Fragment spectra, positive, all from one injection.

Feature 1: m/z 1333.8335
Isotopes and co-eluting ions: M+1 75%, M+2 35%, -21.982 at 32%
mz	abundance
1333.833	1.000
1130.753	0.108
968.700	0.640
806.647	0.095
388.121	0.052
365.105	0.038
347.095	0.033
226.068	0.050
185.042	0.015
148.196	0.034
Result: Losses from the precursor: C8H13NO5 to 1130.753. Tentatively CCCCCCCCCCCCCC=CC(O)C(COC1OC(CO)C(OC2OC(CO)C(O)C(OC3OC(CO)C(O)C(OC4OC(CO)C(O)C(O)C4O)C3NC(C)=O)C2O)C(O)C1O)NC(=O)CCCCCCCCCCCCCCCCCCCCC or a related isomer (C66H122N2O23, [M+Na]+). Likely class: Sphingolipids. (p = 0.52). tR 371 s. Energy setting: 30.

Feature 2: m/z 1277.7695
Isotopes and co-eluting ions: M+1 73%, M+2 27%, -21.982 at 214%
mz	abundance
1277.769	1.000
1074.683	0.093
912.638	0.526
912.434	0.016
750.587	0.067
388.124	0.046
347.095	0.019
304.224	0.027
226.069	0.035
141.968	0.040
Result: Tentatively CCCCCCCCCCCCCC=CC(O)C(COC1OC(CO)C(OC2OC(CO)C(OC3OC(CO)C(O)C(O)C3NC(C)=O)C(OC3OC(CO)C(O)C(O)C3O)C2O)C(O)C1O)NC(=O)CCCCCCCCCCCCCCCCC or a related isomer (C62H114N2O23, [M+Na]+). (p = 0.52). tR 298 s. Energy setting: 30.

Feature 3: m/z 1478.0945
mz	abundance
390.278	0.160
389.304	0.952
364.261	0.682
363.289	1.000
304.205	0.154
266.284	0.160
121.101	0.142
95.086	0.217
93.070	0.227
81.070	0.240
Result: Low-mass fragments fit 121.101 C9H13+, 95.086 C7H11+, 93.070 C7H9+, 81.070 C6H9+. No formula scored well. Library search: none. tR 345 s. Energy setting: 30.

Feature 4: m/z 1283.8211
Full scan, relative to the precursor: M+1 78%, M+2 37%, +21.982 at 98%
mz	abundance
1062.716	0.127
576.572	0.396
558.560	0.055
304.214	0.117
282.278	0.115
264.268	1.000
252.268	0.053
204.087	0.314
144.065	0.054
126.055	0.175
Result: Tentatively GA1 d18:1/20:0, CCCCCCCCCCCCCC=CC(O)C(COC1OC(CO)C(OC2OC(CO)C(OC3OC(CO)C(O)C(OC4OC(CO)C(O)C(O)C4O)C3NC(C)=O)C(O)C2O)C(O)C1O)NC(=O)CCCCCCCCCCCCCCCCCCC or a related isomer (C64H118N2O23, [M+H]+). (p = 0.52). tR 334 s. Energy setting: 30.

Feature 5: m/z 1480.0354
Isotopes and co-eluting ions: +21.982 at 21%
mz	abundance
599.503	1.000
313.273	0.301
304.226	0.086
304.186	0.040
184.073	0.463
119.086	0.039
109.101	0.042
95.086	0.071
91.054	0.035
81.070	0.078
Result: Low-mass fragments fit 95.086 C7H11+, 81.070 C6H9+. No formula scored well. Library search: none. tR 300 s. Energy setting: 30.

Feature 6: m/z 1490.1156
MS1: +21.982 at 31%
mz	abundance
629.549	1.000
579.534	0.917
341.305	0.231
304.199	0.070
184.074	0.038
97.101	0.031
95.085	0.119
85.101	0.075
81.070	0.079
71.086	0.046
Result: Low-mass fragments fit 95.085 C7H11+, 85.101 C6H13+, 81.070 C6H9+. No formula scored well. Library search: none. tR 366 s. Energy setting: 30.

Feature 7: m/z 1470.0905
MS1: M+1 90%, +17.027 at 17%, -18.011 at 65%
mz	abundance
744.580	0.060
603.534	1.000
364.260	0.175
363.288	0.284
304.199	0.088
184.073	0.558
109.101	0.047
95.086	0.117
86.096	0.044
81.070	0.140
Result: Low-mass fragments fit 95.086 C7H11+, 81.070 C6H9+. No formula scored well. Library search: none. tR 344 s. Energy setting: 30.

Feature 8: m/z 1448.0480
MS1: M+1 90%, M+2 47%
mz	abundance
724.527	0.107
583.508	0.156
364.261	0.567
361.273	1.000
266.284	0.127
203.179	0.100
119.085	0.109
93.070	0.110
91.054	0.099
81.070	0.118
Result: Low-mass fragments fit 119.085 C9H11+, 93.070 C7H9+, 91.054 C7H7+, 81.070 C6H9+. No formula scored well. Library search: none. tR 317 s. Energy setting: 30.

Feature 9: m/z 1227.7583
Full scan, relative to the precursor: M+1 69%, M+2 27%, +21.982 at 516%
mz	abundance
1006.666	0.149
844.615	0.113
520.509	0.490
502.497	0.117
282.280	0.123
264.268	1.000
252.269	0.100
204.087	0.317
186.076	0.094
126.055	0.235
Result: Tentatively CCCCCCCCCCCCCC=CC(O)C(COC1OC(CO)C(OC2OC(COC3OC(CO)C(O)C(O)C3NC(C)=O)C(O)C(OC3OC(CO)C(O)C(O)C3O)C2O)C(O)C1O)NC(=O)CCCCCCCCCCCCCCC or a related isomer (C60H110N2O23, [M+H]+). (p = 0.53). tR 263 s. Energy setting: 30.
Ranked candidates for C60H110N2O23 [M+H]+: Gb4Cer d18:1/16:0, CCCCCCCCCCCCCC=CC(O)C(COC1OC(CO)C(OC2OC(CO)C(OC3OC(CO)C(O)C(OC4OC(CO)C(O)C(O)C4NC(C)=O)C3O)C(O)C2O)C(O)C1O)NC(=O)CCCCCCCCCCCCCCC (0.22); iGb4Cer d18:1/16:0, CCCCCCCCCCCCCC=CC(O)C(COC1OC(CO)C(OC2OC(CO)C(O)C(OC3OC(CO)C(O)C(OC4OC(CO)C(O)C(O)C4NC(C)=O)C3O)C2O)C(O)C1O)NC(=O)CCCCCCCCCCCCCCC (0.04); CCCCCCCCCCCCCC=CC(O)C(COC1OC(CO)C(OC2OC(CO)C(OC3OC(CO)C(O)C(O)C3NC(C)=O)C(OC3OC(CO)C(O)C(O)C3O)C2O)C(O)C1O)NC(=O)CCCCCCCCCCCCCCC (0.04); CCCCCCCCCCCCCC=CC(O)C(COC1OC(CO)C(OC2OC(COC3OC(CO)C(O)C(O)C3NC(C)=O)C(O)C(OC3OC(CO)C(O)C(O)C3O)C2O)C(O)C1O)NC(=O)CCCCCCCCCCCCCCC (0.04); something else (0.66)

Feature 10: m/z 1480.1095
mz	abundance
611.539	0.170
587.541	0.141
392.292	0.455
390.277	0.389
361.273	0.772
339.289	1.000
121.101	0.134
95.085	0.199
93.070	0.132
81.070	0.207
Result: Low-mass fragments fit 121.101 C9H13+, 95.085 C7H11+, 93.070 C7H9+, 81.070 C6H9+. No formula scored well. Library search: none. tR 355 s. Energy setting: 30.

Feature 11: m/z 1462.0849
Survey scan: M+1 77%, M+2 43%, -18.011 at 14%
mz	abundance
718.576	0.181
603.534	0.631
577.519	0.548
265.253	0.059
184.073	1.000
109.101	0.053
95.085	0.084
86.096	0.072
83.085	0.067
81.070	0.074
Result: Low-mass fragments fit 109.101 C8H13+, 95.085 C7H11+, 86.096 C5H12N+, 83.085 C6H11+, 81.070 C6H9+. No formula scored well. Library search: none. tR 337 s. Energy setting: 30.

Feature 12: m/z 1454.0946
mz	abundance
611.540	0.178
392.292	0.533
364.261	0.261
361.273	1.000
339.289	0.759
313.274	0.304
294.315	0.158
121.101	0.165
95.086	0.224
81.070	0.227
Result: Low-mass fragments fit 121.101 C9H13+, 95.086 C7H11+, 81.070 C6H9+. No formula scored well. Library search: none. tR 354 s. Energy setting: 30.

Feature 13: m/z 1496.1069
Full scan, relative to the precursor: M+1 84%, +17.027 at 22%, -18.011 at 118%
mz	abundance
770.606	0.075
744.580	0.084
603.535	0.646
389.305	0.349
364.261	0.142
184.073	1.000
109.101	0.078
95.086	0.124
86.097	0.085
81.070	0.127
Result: Low-mass fragments fit 109.101 C8H13+, 95.086 C7H11+, 86.097 C5H12N+, 81.070 C6H9+. No formula scored well. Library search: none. tR 344 s. Energy setting: 30.

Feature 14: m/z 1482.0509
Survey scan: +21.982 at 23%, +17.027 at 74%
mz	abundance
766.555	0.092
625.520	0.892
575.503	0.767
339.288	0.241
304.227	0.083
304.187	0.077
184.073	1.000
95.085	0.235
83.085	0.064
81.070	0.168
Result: Low-mass fragments fit 95.085 C7H11+, 83.085 C6H11+, 81.070 C6H9+. No formula scored well. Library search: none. tR 303 s. Energy setting: 30.

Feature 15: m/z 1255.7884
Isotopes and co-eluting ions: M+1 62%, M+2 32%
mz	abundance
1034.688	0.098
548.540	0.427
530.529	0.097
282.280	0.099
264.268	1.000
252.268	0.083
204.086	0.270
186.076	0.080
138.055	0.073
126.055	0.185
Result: Main product ions: 282.280 C18H36NO+, 264.268 C18H34N+, 252.268 C17H34N+, 204.086 C8H14NO5+, 186.076 C8H12NO4+, 126.055 C6H8NO2+. Tentatively GA1 d18:1/18:0, CCCCCCCCCCCCCC=CC(O)C(COC1OC(CO)C(OC2OC(CO)C(OC3OC(CO)C(O)C(OC4OC(CO)C(O)C(O)C4O)C3NC(C)=O)C(O)C2O)C(O)C1O)NC(=O)CCCCCCCCCCCCCCCCC or a related isomer (C62H114N2O23, [M+H]+). Likely class: Sphingolipids. (p = 0.53). tR 296 s. Energy setting: 30.

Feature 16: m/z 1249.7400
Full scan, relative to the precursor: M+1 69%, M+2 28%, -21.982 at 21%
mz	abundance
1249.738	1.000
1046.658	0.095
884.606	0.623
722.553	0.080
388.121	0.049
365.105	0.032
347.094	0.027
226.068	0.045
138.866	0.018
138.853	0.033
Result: Losses from the precursor: C8H13NO5 to 1046.658. Tentatively CCCCCCCCCCCCCC=CC(O)C(COC1OC(CO)C(OC2OC(CO)C(OC3OC(CO)C(O)C(O)C3NC(C)=O)C(OC3OC(CO)C(O)C(O)C3O)C2O)C(O)C1O)NC(=O)CCCCCCCCCCCCCCC or a related isomer (C60H110N2O23, [M+Na]+). (p = 0.52). tR 262 s. Energy setting: 30.

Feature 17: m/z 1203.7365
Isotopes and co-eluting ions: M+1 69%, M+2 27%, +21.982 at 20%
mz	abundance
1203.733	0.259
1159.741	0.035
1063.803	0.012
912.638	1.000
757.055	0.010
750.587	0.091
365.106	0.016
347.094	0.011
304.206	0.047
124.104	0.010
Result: Ion C59H108N2NaO21+, likely [M+Na]+ of C59H108N2O21; structure open. (p = 0.71). tR 275 s. Energy setting: 30.

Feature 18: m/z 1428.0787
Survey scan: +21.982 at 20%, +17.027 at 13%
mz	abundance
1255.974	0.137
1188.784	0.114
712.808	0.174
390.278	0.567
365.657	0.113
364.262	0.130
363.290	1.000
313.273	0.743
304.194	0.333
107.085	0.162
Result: Low-mass fragments fit 107.085 C8H11+. No formula scored well. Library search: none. tR 348 s. Energy setting: 30.

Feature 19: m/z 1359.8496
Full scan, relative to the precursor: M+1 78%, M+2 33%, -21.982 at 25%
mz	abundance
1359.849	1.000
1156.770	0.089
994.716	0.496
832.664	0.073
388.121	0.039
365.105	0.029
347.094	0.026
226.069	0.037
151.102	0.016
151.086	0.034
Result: Losses from the precursor: C8H13NO5 to 1156.770. Tentatively CCCCCCCCC=CCCCCCCCCCCCCCC(=O)NC(COC1OC(CO)C(OC2OC(CO)C(O)C(OC3OC(CO)C(O)C(OC4OC(CO)C(O)C(O)C4O)C3NC(C)=O)C2O)C(O)C1O)C(O)C=CCCCCCCCCCCCCC or a related isomer (C68H124N2O23, [M+Na]+). Likely class: Sphingolipids. (p = 0.51). tR 370 s. Energy setting: 30.

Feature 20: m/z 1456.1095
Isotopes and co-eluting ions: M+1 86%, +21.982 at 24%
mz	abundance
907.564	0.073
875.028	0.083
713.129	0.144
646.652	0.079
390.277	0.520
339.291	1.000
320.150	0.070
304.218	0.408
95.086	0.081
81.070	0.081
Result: Low-mass fragments fit 95.086 C7H11+, 81.070 C6H9+. No formula scored well. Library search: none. tR 359 s. Energy setting: 30.

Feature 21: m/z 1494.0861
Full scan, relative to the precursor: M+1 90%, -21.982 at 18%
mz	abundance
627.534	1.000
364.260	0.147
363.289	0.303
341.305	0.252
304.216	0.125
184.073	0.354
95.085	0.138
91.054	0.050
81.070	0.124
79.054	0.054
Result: Low-mass fragments fit 95.085 C7H11+, 91.054 C7H7+, 81.070 C6H9+, 79.054 C6H7+. No formula scored well. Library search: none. tR 336 s. Energy setting: 30.

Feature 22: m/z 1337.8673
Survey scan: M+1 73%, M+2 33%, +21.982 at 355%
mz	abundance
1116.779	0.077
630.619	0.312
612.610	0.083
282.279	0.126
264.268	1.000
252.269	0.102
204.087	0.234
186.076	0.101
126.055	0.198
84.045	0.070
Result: Tentatively GA1 d18:1/24:1, CCCCCCCCC=CCCCCCCCCCCCCCC(=O)NC(COC1OC(CO)C(OC2OC(CO)C(OC3OC(CO)C(O)C(OC4OC(CO)C(O)C(O)C4O)C3NC(C)=O)C(O)C2O)C(O)C1O)C(O)C=CCCCCCCCCCCCCC or a related isomer (C68H124N2O23, [M+H]+). Likely class: Sphingolipids. (p = 0.53). tR 371 s. Energy setting: 30.
Ranked candidates for C68H124N2O23 [M+H]+: Gb4Cer d18:1/24:1, CCCCCCCCC=CCCCCCCCCCCCCCC(=O)NC(COC1OC(CO)C(OC2OC(CO)C(OC3OC(CO)C(O)C(OC4OC(CO)C(O)C(O)C4NC(C)=O)C3O)C(O)C2O)C(O)C1O)C(O)C=CCCCCCCCCCCCCC (0.11); GA1 d18:1/24:1, CCCCCCCCC=CCCCCCCCCCCCCCC(=O)NC(COC1OC(CO)C(OC2OC(CO)C(OC3OC(CO)C(O)C(OC4OC(CO)C(O)C(O)C4O)C3NC(C)=O)C(O)C2O)C(O)C1O)C(O)C=CCCCCCCCCCCCCC (0.03); something else (0.86)

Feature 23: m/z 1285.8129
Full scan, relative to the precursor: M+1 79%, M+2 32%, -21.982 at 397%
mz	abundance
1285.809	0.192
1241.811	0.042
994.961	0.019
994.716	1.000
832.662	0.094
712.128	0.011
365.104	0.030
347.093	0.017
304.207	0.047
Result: Ion C65H118N2NaO21+, likely [M+Na]+ of C65H118N2O21; structure open. Likely class: Sphingolipids. (p = 0.84). tR 342 s. Energy setting: 30.
Ranked candidates for C65H118N2O21 [M+Na]+: GM3 d18:1/24:1, CCCCCCCCC=CCCCCCCCCCCCCCC(=O)NC(COC1OC(CO)C(OC2OC(CO)C(O)C(OC3(C(=O)O)CC(O)C(NC(C)=O)C(C(O)C(O)CO)O3)C2O)C(O)C1O)C(O)C=CCCCCCCCCCCCCC (0.19); CCCCCC=CC=CCCCCCCCCCCCCC(=O)NC(COC1OC(CO)C(OC2OC(CO)C(O)C(OC3(C(=O)O)CC(O)C(NC(C)=O)C(C(O)C(O)CO)O3)C2O)C(O)C1O)C(O)CCCCCCCCCCCCCCCCC (0.06); CCCCCCC=CCCCCCCCCCC(=O)NC(COC1OC(CO)C(OC2OC(CO)C(O)C(OC3(C(=O)O)CC(O)C(NC(C)=O)C(C(O)C(O)CO)O3)C2O)C(O)C1O)C(O)C=CCCCCCCCCCCCCCCCCCCC (0.05); something else (0.70)

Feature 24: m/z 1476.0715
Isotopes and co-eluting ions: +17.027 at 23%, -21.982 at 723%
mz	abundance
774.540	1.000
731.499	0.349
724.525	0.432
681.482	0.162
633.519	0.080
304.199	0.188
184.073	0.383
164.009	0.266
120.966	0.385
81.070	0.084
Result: Low-mass fragments fit 81.070 C6H9+. No formula scored well. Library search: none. tR 352 s. Energy setting: 30.

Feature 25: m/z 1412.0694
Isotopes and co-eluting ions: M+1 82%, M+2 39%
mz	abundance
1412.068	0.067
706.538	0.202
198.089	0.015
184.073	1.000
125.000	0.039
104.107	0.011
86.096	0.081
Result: Best ion formula, uncertain: C76H153N2O16P2+. (p = 0.51). tR 284 s. Energy setting: 30.

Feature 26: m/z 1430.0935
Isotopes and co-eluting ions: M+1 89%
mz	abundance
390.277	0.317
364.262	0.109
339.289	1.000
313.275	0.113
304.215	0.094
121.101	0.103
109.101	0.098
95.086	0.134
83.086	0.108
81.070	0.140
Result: Low-mass fragments fit 121.101 C9H13+, 109.101 C8H13+, 95.086 C7H11+, 83.086 C6H11+, 81.070 C6H9+. No formula scored well. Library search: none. tR 354 s. Energy setting: 30.

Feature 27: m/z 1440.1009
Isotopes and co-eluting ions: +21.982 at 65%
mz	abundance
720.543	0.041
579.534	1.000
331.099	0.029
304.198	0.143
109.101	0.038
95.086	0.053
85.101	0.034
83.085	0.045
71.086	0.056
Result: Low-mass fragments fit 95.086 C7H11+, 71.086 C5H11+. No formula scored well. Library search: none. tR 368 s. Energy setting: 30.

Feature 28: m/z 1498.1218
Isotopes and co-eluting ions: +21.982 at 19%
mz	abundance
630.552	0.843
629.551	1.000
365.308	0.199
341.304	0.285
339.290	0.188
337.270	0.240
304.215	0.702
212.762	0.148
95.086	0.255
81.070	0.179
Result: Low-mass fragments fit 95.086 C7H11+, 81.070 C6H9+. No formula scored well. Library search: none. tR 365 s. Energy setting: 30.

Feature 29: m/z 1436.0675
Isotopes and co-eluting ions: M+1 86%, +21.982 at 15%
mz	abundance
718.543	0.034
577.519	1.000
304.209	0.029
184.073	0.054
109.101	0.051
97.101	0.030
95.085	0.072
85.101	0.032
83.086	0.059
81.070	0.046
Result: Low-mass fragments fit 109.101 C8H13+, 95.085 C7H11+, 83.086 C6H11+. No formula scored well. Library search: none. tR 334 s. Energy setting: 30.

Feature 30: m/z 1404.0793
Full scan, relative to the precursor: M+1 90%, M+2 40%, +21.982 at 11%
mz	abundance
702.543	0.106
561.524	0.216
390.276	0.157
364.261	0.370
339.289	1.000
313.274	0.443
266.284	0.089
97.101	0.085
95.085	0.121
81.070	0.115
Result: Low-mass fragments fit 97.101 C7H13+, 95.085 C7H11+, 81.070 C6H9+. No formula scored well. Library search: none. tR 353 s. Energy setting: 30.

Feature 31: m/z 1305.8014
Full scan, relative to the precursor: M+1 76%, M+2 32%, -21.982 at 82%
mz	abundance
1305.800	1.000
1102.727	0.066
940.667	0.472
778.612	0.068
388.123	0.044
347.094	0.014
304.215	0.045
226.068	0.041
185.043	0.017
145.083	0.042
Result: Tentatively CCCCCCCCCCCCCC=CC(O)C(COC1OC(CO)C(OC2OC(CO)C(O)C(OC3OC(CO)C(O)C(OC4OC(CO)C(O)C(O)C4O)C3NC(C)=O)C2O)C(O)C1O)NC(=O)CCCCCCCCCCCCCCCCCCC or a related isomer (C64H118N2O23, [M+Na]+). (p = 0.51). tR 335 s. Energy setting: 30.

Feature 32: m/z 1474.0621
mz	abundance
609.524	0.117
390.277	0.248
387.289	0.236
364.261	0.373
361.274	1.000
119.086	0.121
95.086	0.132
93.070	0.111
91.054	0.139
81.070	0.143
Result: Low-mass fragments fit 119.086 C9H11+, 95.086 C7H11+, 93.070 C7H9+, 91.054 C7H7+, 81.070 C6H9+. No formula scored well. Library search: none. tR 318 s. Energy setting: 30.

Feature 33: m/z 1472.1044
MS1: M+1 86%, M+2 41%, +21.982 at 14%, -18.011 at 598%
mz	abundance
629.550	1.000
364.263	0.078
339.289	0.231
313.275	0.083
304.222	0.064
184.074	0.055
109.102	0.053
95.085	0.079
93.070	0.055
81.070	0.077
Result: Low-mass fragments fit 109.102 C8H13+, 95.085 C7H11+, 93.070 C7H9+, 81.070 C6H9+. No formula scored well. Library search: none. tR 353 s. Energy setting: 30.

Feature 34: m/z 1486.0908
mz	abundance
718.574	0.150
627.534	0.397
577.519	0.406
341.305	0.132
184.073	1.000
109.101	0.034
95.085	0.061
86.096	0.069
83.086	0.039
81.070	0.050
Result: Low-mass fragments fit 95.085 C7H11+, 86.096 C5H12N+. No formula scored well. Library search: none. tR 337 s. Energy setting: 30.

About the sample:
Sample origin: Homo sapiens
Acquired on: Thermo Q Exactive HF hybrid Orbitrap
Run details: treatment: fatty acid supplementation; time: 6 days; mass range: highmz; material: iPSC-derived cardiomyocytes; method: reversed phase C18, positive mode; genotype: HADHA mutant
Data set: TFPa/HADHA is required for fatty acid beta-oxidation and cardiolipin re-modeling in human cardiomyocytes (part-I)
Accession: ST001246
